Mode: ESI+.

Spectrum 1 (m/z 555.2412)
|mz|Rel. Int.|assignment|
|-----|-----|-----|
|60.081|15||
|67.055|21|C5H7+|
|69.070|15|C5H9+|
|79.054|22|C6H7+|
|81.070|31|C6H9+|
|85.028|100|C4H5O2+|
|89.060|18|C4H9O2+|
|91.054|22|C7H7+|
|93.070|24|C7H9+|
|95.085|27|C7H11+|
|105.070|26|C8H9+|
|107.086|19|C8H11+|
|109.101|13|C8H13+|
|117.070|34|C9H9+|
|119.086|30|C9H11+|
|122.027|12||
|130.086|19||
|131.085|49|C10H11+|
|133.101|21||
|144.102|14||
|145.101|35|C11H13+|
|157.101|11|C12H13+|
|173.133|99|C13H17+|
|174.136|18||
|435.193|14||
|494.244|17||
|495.215|28||
|555.245|32|precursor|
Call: C25H40NaO12+; most likely C25H40O12 as [M+Na]+. No structure assigned. This ion alone may not settle the call. (p = 0.73). Eluted at 325 s.

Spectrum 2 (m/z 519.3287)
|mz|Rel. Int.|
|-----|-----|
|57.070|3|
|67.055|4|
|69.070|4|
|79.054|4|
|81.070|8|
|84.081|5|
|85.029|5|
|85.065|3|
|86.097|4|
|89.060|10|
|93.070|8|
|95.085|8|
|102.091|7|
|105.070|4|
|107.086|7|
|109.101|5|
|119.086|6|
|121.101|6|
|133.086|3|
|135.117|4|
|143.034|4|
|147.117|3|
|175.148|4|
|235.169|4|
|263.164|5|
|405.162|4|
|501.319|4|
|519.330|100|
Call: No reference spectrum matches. Candidate ion formulas, none certain: C25H47N2O9+ (score 0.33, explains 100%). Mass differences fit H2O to 501.319. By mass alone: 147.117 C11H15+, 135.117 C10H15+, 121.101 C9H13+, 119.086 C9H11+, 109.101 C8H13+, 107.086 C8H11+, 105.070 C8H9+, 102.091 C5H12NO+, 95.085 C7H11+, 93.070 C7H9+, 89.060 C4H9O2+, 86.097 C5H12N+, 85.065 C5H9O+, 85.029 C4H5O2+, 84.081 C5H10N+, 81.070 C6H9+, 79.054 C6H7+, 69.070 C5H9+, 67.055 C5H7+, 57.070 C4H9+. Possible markers: 89.060 (polyethylene glycol unit), 86.097 (leucine or isoleucine immonium), 84.081 (lysine or pipecolate immonium). Eluted at 326 s.

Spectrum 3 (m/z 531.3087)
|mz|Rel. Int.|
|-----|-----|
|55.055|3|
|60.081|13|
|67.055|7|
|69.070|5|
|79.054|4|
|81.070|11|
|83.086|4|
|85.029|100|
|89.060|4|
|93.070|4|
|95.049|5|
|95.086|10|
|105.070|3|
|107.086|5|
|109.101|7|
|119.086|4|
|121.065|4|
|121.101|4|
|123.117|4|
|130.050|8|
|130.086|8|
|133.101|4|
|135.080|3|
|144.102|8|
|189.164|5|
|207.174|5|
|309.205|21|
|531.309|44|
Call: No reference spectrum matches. Candidate ion formulas, none certain: C26H47N2O7S+ (score 0.38, explains 100%). By mass alone: 144.102 C7H14NO2+, 130.086 C6H12NO2+, 130.050 C5H8NO3+, 109.101 C8H13+, 107.086 C8H11+, 95.086 C7H11+, 95.049 C6H7O+, 85.029 C4H5O2+, 81.070 C6H9+, 67.055 C5H7+, 60.081 C3H10N+. Possible markers: 85.029 (the acylcarnitine marker). Eluted at 326 s.

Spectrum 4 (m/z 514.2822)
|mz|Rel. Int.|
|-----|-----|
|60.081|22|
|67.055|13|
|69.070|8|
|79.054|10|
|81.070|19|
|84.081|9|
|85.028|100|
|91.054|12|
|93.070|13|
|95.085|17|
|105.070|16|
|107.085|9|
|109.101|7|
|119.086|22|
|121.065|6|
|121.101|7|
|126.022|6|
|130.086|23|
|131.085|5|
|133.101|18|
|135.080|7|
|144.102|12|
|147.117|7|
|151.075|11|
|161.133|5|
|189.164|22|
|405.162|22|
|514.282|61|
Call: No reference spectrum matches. Candidate ion formulas, none certain: C26H44NO7S+ (score 0.53, explains 94%). Assuming C26H44NO7S+: peaks explained: 189.164 C14H21+, 161.133 C12H17+, 151.075 C9H11O2+, 147.117 C11H15+, 144.102 C7H14NO2+, 135.080 C9H11O+, 131.085 C10H11+, 130.086 C6H12NO2+, 126.022 C2H8NO3S+, 121.101 C9H13+, 121.065 C8H9O+, 119.086 C9H11+, 109.101 C8H13+, 107.085 C8H11+, 105.070 C8H9+, 95.085 C7H11+, 93.070 C7H9+, 91.054 C7H7+, 85.028 C4H5O2+, 84.081 C5H10N+, 81.070 C6H9+, 79.054 C6H7+, 69.070 C5H9+, 67.055 C5H7+, 60.081 C3H10N+. Eluted at 326 s.

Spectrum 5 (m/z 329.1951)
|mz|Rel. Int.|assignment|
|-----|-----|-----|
|55.055|7|C4H7+|
|57.070|4|C4H9+|
|67.055|18|C5H7+|
|69.070|13|C5H9+|
|71.049|4||
|79.054|27|C6H7+|
|81.070|43|C6H9+|
|83.086|11|C6H11+|
|85.065|12|C5H9O+|
|86.096|4||
|87.044|3||
|89.060|3||
|91.054|6|C7H7+|
|93.070|81|C7H9+|
|94.073|4||
|95.085|19|C7H11+|
|105.070|4||
|107.086|77|C8H11+|
|108.089|3||
|109.101|7|C8H13+|
|121.101|37|C9H13+|
|133.101|4||
|135.117|5|C10H15+|
|149.133|100|C11H17+|
|150.136|7||
|167.143|4|C11H19O+|
|209.153|4||
|311.201|3||
Call: C17H29O6+; most likely C17H28O6 as [M+H]+. No structure assigned. Class: Carboxylic acids and derivatives. (p = 0.85). Eluted at 326 s.

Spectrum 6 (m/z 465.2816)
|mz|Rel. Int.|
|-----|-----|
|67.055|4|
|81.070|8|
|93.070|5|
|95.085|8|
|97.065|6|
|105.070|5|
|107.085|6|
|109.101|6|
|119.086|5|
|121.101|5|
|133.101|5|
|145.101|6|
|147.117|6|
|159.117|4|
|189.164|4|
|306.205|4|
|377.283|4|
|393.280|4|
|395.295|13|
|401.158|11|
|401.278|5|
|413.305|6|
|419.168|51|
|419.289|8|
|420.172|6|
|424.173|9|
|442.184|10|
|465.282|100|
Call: Tentative composition C24H42NaO7+. This ion alone may not settle the call. Eluted at 327 s.

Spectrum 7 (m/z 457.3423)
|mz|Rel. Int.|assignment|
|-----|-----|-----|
|57.069|1||
|57.072|2||
|71.084|2||
|71.088|2||
|81.068|2||
|85.026|1||
|89.057|8||
|89.064|3||
|93.067|1||
|95.083|2||
|107.083|1||
|109.073|3||
|109.098|2||
|119.083|1||
|123.089|2||
|133.083|4||
|133.099|2||
|165.088|7||
|205.122|3||
|245.048|1||
|301.215|3||
|389.184|6||
|412.200|7||
|421.319|1||
|422.307|1||
|439.332|100|C28H43N2O2+ (loss of H2O)|
|440.335|12||
|457.342|90|precursor|
Call: C28H45N2O3+; most likely C28H44N2O3 as [M+H]+. No structure assigned. (p = 0.88). Eluted at 327 s.

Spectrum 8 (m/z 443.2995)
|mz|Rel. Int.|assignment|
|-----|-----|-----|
|69.070|19|C5H9+|
|81.070|41|C6H9+|
|85.029|24|C4H5O2+|
|93.070|27|C7H9+|
|95.085|43|C7H11+|
|105.070|19|C8H9+|
|107.086|24|C8H11+|
|109.101|30|C8H13+|
|119.085|26|C9H11+|
|121.065|21|C8H9O+|
|121.101|27|C9H13+|
|133.101|28||
|135.080|22|C9H11O+|
|135.116|19|C10H15+|
|145.101|19|C11H13+|
|147.117|20|C11H15+|
|151.075|26|C9H11O2+|
|159.117|20|C12H15+|
|165.091|27|C10H13O2+|
|191.107|26|C12H15O2+|
|219.138|21|C14H19O2+|
|273.185|19||
|305.246|29|C20H33O2+|
|343.264|19|C23H35O2+|
|353.248|80|C24H33O2+ (loss of H10O5)|
|371.258|91|C24H35O3+ (loss of H8O4)|
|389.269|100|C24H37O4+ (loss of 3 H2O)|
|407.279|77|C24H39O5+ (loss of 2 H2O)|
Call: Tentative composition C24H43O7+. This scan alone may not settle the call. (p = 0.83). Eluted at 327 s.
Candidates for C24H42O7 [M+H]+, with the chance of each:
Ascorbyl stearate, CCCCCCCCCCCCCCCCCC(=O)OCC(O)C1OC(=O)C(O)=C1O 0.19
other 0.81

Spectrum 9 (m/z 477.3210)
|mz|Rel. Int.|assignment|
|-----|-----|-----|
|67.055|19|C5H7+|
|69.070|25|C5H9+|
|81.070|56|C6H9+|
|85.065|42|C5H9O+|
|93.070|28|C7H9+|
|95.085|56|C7H11+|
|105.070|26|C8H9+|
|107.085|31|C8H11+|
|109.101|40|C8H13+|
|119.086|34|C9H11+|
|121.101|36|C9H13+|
|123.117|21|C9H15+|
|131.086|18|C10H11+|
|133.101|29||
|135.117|23|C10H15+|
|145.101|22|C11H13+|
|147.117|27|C11H15+|
|151.075|21|C9H11O2+|
|159.117|30|C12H15+|
|161.133|53|C12H17+|
|165.091|100|C10H13O2+|
|191.107|22|C12H15O2+|
|201.164|23|C15H21+|
|205.122|37|C13H17O2+|
|389.150|21||
|407.161|57||
|408.162|27||
|409.155|28||
Call: Tentative composition C28H45O6+. This ion alone may not settle the call. (p = 0.51). Eluted at 328 s.

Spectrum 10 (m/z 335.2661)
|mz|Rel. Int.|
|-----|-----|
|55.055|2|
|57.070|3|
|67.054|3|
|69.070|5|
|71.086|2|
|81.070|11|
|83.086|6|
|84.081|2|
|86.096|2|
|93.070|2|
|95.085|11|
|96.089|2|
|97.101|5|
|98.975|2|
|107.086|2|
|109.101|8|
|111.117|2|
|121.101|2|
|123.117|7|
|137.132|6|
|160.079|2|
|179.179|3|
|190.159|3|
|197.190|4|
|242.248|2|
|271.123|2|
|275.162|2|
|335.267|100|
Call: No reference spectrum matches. No formula scored well. By mass alone: 137.132 C10H17+, 123.117 C9H15+, 121.101 C9H13+, 111.117 C8H15+, 109.101 C8H13+, 107.086 C8H11+, 97.101 C7H13+, 95.085 C7H11+, 93.070 C7H9+, 86.096 C5H12N+, 84.081 C5H10N+, 83.086 C6H11+, 81.070 C6H9+, 71.086 C5H11+, 69.070 C5H9+, 67.054 C5H7+, 57.070 C4H9+, 55.055 C4H7+. Possible markers: 86.096 (leucine or isoleucine immonium). Eluted at 328 s.

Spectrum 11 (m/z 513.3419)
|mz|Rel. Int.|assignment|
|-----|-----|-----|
|55.055|39|C4H7+|
|67.055|56|C5H7+|
|69.070|43|C5H9+|
|81.070|91|C6H9+|
|85.028|86|C4H5O2+|
|93.070|63|C7H9+|
|95.085|86|C7H11+|
|101.060|60|C5H9O2+|
|105.070|43|C8H9+|
|107.086|45|C8H11+|
|109.101|45|C8H13+|
|111.044|50|C6H7O2+|
|119.085|57|C9H11+|
|121.065|93|C8H9O+|
|121.101|57|C9H13+|
|131.086|44|C10H11+|
|133.101|55||
|135.080|100|C9H11O+|
|145.101|39|C11H13+|
|159.117|45|C12H15+|
|173.133|38|C13H17+|
|201.127|57|C14H17O+|
|219.138|79|C14H19O2+|
|221.154|41|C14H21O2+|
|263.164|43|C16H23O3+|
|315.232|41||
|441.299|41|C28H41O4+ (loss of H8O4)|
|459.310|42|C28H43O5+ (loss of 3 H2O)|
Call: C28H49O8+; most likely C28H48O8 as [M+H]+. No structure assigned. (p = 0.82). Eluted at 328 s.

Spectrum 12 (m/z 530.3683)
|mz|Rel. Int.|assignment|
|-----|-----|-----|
|67.055|46|C5H7+|
|69.070|52|C5H9+|
|81.070|98|C6H9+|
|89.060|48||
|93.070|57|C7H9+|
|95.085|92|C7H11+|
|101.060|62|C5H9O2+|
|107.085|46|C8H11+|
|109.101|43|C8H13+|
|111.044|49|C6H7O2+|
|116.070|43||
|119.086|66|C9H11+|
|121.065|82|C8H9O+|
|121.101|52|C9H13+|
|131.085|44|C10H11+|
|133.101|42||
|135.080|91|C9H11O+|
|145.101|45|C11H13+|
|173.132|63|C13H17+|
|201.127|50|C14H17O+|
|219.138|84|C14H19O2+|
|221.154|54|C14H21O2+|
|315.232|48||
|331.263|53||
|441.300|58|C28H41O4+ (loss of H11NO4)|
|459.309|48|C28H43O5+ (loss of H9NO3)|
|477.321|66|C28H45O6+ (loss of 2 H2O + NH3)|
|495.333|100|C28H47O7+ (loss of H2O + NH3)|
Call: Tentative composition C28H52NO8+. This ion alone may not settle the call. (p = 0.87). Eluted at 330 s.

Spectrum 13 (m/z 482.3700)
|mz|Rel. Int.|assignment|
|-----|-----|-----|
|57.034|100|C3H5O+|
|59.050|31|C3H7O+|
|67.055|5|C5H7+|
|69.070|4||
|79.054|4||
|81.070|15|C6H9+|
|85.028|9|C4H5O2+|
|93.070|6|C7H9+|
|95.086|8|C7H11+|
|97.065|4||
|99.080|21|C6H11O+|
|101.096|6|C6H13O+|
|105.070|3||
|107.086|4||
|109.101|6|C8H13+|
|115.075|18|C6H11O2+|
|117.091|8|C6H13O2+|
|119.086|4||
|121.101|4|C9H13+|
|133.101|5||
|137.060|5|C8H9O2+|
|147.117|4||
|157.122|49|C9H17O2+|
|175.133|4||
|215.164|3||
|363.215|3||
|423.240|3||
|447.347|4||
Call: C24H52NO8+; most likely C24H48O8 as [M+NH4]+. No structure assigned. (p = 0.87). Eluted at 331 s.
Candidates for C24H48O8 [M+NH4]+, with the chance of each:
C=CCOCC(C)OCC(C)OCC(C)OCC(C)OCC(C)OCC(C)OCC(C)O (in silico) 0.10
1,5,9,13,17,21,25,29-octaoxacyclodotriacontane, C1COCCCOCCCOCCCOCCCOCCCOCCCOCCCOC1 0.08
other 0.82

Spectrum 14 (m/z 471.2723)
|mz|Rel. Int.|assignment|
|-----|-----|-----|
|57.034|5|C3H5O+|
|57.070|12|C4H9+|
|67.055|5|C5H7+|
|69.070|9|C5H9+|
|71.086|9|C5H11+|
|81.070|13|C6H9+|
|83.086|7|C6H11+|
|85.101|5|C6H13+|
|89.060|11|C4H9O2+|
|93.070|6|C7H9+|
|95.085|15|C7H11+|
|97.101|5|C7H13+|
|98.984|6|H4O4P+|
|107.085|6|C8H11+|
|109.101|10|C8H13+|
|117.055|5|C5H9O3+|
|121.101|5|C9H13+|
|123.117|5|C9H15+|
|133.086|5||
|133.101|6||
|147.117|5|C11H15+|
|155.010|13|C3H8O5P+|
|165.091|5|C10H13O2+|
|173.133|7|C13H17+|
|298.273|4||
|299.257|100|C18H35O3+|
|300.261|8||
|435.250|5|C21H40O7P+ (loss of 2 H2O)|
Call: Likely the lipid LPG 15:0 (C21H43O9P, [M+H]+). (p = 0.89). Eluted at 332 s.

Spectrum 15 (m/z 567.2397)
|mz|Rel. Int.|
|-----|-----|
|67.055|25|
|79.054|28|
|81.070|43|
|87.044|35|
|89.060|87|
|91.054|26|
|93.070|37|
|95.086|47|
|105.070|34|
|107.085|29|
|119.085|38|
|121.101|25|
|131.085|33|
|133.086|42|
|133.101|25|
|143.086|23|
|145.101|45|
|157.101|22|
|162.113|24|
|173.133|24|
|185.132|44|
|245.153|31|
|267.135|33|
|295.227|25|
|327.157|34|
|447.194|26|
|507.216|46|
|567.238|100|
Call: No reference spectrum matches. Candidate ion formulas, none certain: C23H39N2O14+ (score 0.72, explains 100%). Assuming C23H39N2O14+: main product ions: 507.216 C21H35N2O12+, 327.157 C15H23N2O6+, 295.227 C18H31O3+, 267.135 C13H19N2O4+, 245.153 C16H21O2+, 185.132 C14H17+, 173.133 C13H17+, 162.113 C7H16NO3+, 157.101 C12H13+, 145.101 C11H13+, 143.086 C11H11+, 131.085 C10H11+, 121.101 C9H13+, 119.085 C9H11+, 107.085 C8H11+, 105.070 C8H9+, 95.086 C7H11+, 93.070 C7H9+, 91.054 C7H7+, 89.060 C4H9O2+, 87.044 C4H7O2+, 81.070 C6H9+, 79.054 C6H7+, 67.055 C5H7+. Eluted at 334 s.

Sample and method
Species: Homo sapiens
Instrument: Q Exactive
Study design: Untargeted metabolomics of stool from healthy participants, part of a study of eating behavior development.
Clinical group: healthy
Method: C18 RP-UHPLC, Q Exactive, positive mode
Extract: ethanol-water (9:1)
Material: stool
Project: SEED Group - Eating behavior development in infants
Tags: Metabolomics
